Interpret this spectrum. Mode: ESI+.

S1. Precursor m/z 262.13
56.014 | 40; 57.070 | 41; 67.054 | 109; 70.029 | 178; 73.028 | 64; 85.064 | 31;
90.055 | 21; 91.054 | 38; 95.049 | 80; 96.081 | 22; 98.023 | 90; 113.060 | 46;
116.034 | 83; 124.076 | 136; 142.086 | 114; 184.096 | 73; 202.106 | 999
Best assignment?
Fragments with one fitting formula: 142.086 C7H12NO2+, 124.076 C7H10NO+, 116.034 C4H6NO3+, 98.023 C4H4NO2+, 95.049 C6H7O+, 73.028 C3H5O2+, 70.029 C3H4NO+, 67.054 C5H7+. No formula scored well. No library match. Observed at 263 s.

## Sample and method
Species: Homo sapiens
Acquired on: Q Exactive
Study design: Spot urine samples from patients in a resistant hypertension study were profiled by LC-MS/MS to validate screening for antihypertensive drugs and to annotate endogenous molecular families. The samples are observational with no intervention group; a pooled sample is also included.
This injection: extract: chloroform/methanol/water (1:3:1); material: urine; clinical group: resistant hypertension patients; method: pHILIC, Q Exactive, positive mode MS/MS; smoking: NonSmoker
Data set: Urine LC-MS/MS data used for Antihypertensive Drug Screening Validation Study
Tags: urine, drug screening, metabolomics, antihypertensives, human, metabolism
